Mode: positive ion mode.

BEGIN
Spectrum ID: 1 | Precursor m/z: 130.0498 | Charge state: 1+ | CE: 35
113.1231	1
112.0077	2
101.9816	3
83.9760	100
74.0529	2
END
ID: Best ion formula, uncertain: C5H8NO3+. A better scan would help confirm this. Much of the strong signal is not assigned to this ion. RT 30.7 min.

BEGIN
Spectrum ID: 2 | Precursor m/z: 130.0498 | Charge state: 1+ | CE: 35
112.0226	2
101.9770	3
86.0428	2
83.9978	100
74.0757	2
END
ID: Best ion formula, uncertain: C5H8NO3+. A better scan would help confirm this. Much of the strong signal is not assigned to this ion. RT 30.8 min.

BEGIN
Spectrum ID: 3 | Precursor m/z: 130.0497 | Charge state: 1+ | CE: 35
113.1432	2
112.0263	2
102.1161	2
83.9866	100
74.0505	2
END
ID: Best ion formula, uncertain: C5H8NO3+. A better scan would help confirm this. Much of the strong signal is not assigned to this ion. RT 30.8 min.

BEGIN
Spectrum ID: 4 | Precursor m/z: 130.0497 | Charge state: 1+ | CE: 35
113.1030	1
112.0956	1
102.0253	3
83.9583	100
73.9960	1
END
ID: Best ion formula, uncertain: C5H8NO3+. A better scan would help confirm this. Much of the strong signal is not assigned to this ion. RT 30.8 min.

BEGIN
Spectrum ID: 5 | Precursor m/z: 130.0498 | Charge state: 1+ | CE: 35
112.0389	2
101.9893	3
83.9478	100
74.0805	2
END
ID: Best ion formula, uncertain: C5H8NO3+. A better scan would help confirm this. Much of the strong signal is not assigned to this ion. RT 30.9 min.

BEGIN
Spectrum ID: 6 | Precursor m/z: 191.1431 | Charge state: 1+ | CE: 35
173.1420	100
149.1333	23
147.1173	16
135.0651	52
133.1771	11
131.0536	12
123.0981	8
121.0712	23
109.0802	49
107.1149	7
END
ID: Best ion formula, uncertain: C13H19O+. This spectrum alone may not be enough to confirm it. Much of the strong signal is not assigned to this ion. RT 31.1 min.

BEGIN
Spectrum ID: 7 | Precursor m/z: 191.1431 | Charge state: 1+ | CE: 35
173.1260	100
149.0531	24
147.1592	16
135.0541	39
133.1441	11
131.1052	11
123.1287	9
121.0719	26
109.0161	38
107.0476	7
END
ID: Best ion formula, uncertain: C13H19O+. This spectrum alone may not be enough to confirm it. Much of the strong signal is not assigned to this ion. RT 31.2 min.

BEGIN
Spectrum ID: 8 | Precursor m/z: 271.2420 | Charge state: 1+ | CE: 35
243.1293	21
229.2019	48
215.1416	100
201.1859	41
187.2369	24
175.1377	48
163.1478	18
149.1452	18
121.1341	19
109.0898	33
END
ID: Best ion formula, uncertain: C20H31+. This spectrum alone may not be enough to confirm it. Much of the strong signal is not assigned to this ion. RT 31.2 min.

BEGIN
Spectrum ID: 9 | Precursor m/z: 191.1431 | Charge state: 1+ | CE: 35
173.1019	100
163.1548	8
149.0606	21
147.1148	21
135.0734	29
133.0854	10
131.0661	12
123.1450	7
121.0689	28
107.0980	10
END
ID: Best ion formula, uncertain: C13H19O+. This spectrum alone may not be enough to confirm it. Much of the strong signal is not assigned to this ion. RT 31.2 min.

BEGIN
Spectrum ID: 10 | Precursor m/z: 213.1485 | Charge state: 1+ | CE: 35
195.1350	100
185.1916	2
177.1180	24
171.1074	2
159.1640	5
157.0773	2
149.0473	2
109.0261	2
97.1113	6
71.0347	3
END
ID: Best ion formula, uncertain: C12H21O3+. A better scan would help confirm this. RT 31.3 min.

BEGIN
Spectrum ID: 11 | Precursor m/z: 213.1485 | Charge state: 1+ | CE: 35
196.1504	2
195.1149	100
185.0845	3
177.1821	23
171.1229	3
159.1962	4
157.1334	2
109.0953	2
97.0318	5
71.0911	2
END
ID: Best ion formula, uncertain: C12H21O3+. A better scan would help confirm this. Much of the strong signal is not assigned to this ion. RT 31.3 min.

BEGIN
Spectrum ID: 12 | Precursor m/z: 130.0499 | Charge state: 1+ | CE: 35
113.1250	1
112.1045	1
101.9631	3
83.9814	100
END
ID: Best ion formula, uncertain: C5H8NO3+. A better scan would help confirm this. Much of the strong signal is not assigned to this ion. RT 31.4 min.

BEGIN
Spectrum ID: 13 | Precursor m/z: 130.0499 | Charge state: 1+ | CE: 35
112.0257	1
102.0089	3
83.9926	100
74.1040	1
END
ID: Best ion formula, uncertain: C5H8NO3+. A better scan would help confirm this. Much of the strong signal is not assigned to this ion. RT 31.4 min.

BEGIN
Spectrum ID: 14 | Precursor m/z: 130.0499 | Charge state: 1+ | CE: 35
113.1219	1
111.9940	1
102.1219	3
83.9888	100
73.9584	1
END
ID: Best ion formula, uncertain: C5H8NO3+. A better scan would help confirm this. Much of the strong signal is not assigned to this ion. RT 31.5 min.

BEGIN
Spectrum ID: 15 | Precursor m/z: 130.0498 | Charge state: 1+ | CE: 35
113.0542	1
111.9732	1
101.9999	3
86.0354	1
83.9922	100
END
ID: Best ion formula, uncertain: C5H8NO3+. A better scan would help confirm this. Much of the strong signal is not assigned to this ion. RT 31.5 min.

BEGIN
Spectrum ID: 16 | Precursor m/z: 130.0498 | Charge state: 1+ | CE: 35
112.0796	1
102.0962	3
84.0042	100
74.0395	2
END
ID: Best ion formula, uncertain: C5H8NO3+. Much of the strong signal is not assigned to this ion. RT 31.5 min.

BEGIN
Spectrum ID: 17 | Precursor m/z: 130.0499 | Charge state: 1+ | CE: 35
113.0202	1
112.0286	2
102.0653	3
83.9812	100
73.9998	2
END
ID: Best ion formula, uncertain: C5H8NO3+. A better scan would help confirm this. Much of the strong signal is not assigned to this ion. RT 31.6 min.

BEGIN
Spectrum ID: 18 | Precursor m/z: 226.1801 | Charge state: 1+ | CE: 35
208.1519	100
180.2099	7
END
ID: Composition C13H24NO2+; not identified further. Another ion of the same compound would help confirm this. Much of the strong signal is not assigned to this ion. RT 31.6 min.

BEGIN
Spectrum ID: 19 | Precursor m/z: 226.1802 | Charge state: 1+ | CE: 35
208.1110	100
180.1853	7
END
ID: Composition C13H24NO2+; not identified further. Another ion of the same compound would help confirm this. Much of the strong signal is not assigned to this ion. RT 31.7 min.

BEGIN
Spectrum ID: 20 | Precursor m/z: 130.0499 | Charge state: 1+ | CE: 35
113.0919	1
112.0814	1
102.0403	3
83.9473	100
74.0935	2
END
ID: Best ion formula, uncertain: C5H8NO3+. A better scan would help confirm this. Much of the strong signal is not assigned to this ion. RT 31.7 min.

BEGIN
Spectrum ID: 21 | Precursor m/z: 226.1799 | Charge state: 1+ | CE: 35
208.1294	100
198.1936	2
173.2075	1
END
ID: Composition C13H24NO2+; not identified further. Another ion of the same compound would help confirm this. Much of the strong signal is not assigned to this ion. RT 31.7 min.

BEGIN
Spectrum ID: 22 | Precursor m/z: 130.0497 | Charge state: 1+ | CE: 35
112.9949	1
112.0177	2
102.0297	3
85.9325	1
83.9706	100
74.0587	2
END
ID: Best ion formula, uncertain: C5H8NO3+. A better scan would help confirm this. Much of the strong signal is not assigned to this ion. RT 31.7 min.

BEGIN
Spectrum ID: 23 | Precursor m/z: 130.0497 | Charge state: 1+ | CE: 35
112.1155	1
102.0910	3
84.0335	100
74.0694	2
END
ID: Composition C5H8NO3+; not identified further. A better scan would help confirm this. Much of the strong signal is not assigned to this ion. RT 31.8 min.

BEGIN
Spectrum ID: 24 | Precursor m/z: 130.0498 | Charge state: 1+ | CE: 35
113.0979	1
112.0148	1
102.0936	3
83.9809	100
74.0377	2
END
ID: Composition C5H8NO3+; not identified further. A better scan would help confirm this. Much of the strong signal is not assigned to this ion. RT 31.8 min.

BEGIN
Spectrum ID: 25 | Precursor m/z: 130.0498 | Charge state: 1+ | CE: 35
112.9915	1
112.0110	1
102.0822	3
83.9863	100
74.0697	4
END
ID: Composition C5H8NO3+; not identified further. A better scan would help confirm this. Much of the strong signal is not assigned to this ion. RT 31.8 min.

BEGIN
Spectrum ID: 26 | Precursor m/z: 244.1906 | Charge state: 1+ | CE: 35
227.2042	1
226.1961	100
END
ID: Best ion formula, uncertain: C13H26NO3+. A better scan would help confirm this. Much of the strong signal is not assigned to this ion. RT 31.9 min.

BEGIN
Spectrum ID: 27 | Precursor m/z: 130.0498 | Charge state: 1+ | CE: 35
112.0488	2
101.9853	3
84.0071	100 = C3H2NO2+ loss of C2H6O
74.0605	2
END
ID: Composition C5H8NO3+; not identified further. A better scan would help confirm this. RT 31.9 min.

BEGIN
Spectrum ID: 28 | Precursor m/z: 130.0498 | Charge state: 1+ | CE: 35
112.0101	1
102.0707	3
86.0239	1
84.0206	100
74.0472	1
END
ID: Best ion formula, uncertain: C5H8NO3+. RT 31.9 min.

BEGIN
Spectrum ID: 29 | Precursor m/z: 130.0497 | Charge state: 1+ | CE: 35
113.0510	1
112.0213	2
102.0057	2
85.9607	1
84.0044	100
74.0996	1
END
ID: Best ion formula, uncertain: C5H8NO3+. Much of the strong signal is not assigned to this ion. RT 32.1 min.

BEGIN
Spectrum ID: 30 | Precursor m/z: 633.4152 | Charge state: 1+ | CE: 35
615.2914	15
409.3098	100 = C28H41O2+
408.4565	39
407.7250	8
391.3704	6
329.2178	4
317.1974	19 = C16H29O6+
287.3001	13
221.1415	17
209.2065	4
END
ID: Best ion formula, uncertain: C40H57O6+. RT 32.1 min.

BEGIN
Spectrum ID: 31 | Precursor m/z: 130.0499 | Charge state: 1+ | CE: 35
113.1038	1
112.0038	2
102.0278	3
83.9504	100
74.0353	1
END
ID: Best ion formula, uncertain: C5H8NO3+. A better scan would help confirm this. Much of the strong signal is not assigned to this ion. RT 32.1 min.

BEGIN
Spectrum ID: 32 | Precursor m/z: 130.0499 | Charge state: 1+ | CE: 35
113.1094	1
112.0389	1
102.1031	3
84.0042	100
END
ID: Best ion formula, uncertain: C5H8NO3+. Much of the strong signal is not assigned to this ion. RT 32.2 min.

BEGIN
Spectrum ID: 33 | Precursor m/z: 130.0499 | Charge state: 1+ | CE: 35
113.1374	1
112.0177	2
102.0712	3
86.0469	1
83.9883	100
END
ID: Best ion formula, uncertain: C5H8NO3+. A better scan would help confirm this. Much of the strong signal is not assigned to this ion. RT 32.2 min.

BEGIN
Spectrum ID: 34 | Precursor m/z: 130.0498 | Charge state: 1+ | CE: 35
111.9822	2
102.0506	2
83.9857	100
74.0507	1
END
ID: Best ion formula, uncertain: C5H8NO3+. A better scan would help confirm this. RT 32.3 min.

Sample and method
Listed for the study as a whole: Physcomitrium patens, blank sample
Mass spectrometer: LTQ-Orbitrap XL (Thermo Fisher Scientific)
Sample: organism: Physcomitrium patens; treatment: 34S treatment; tissue: gametophore; strain: Gransden
Dataset: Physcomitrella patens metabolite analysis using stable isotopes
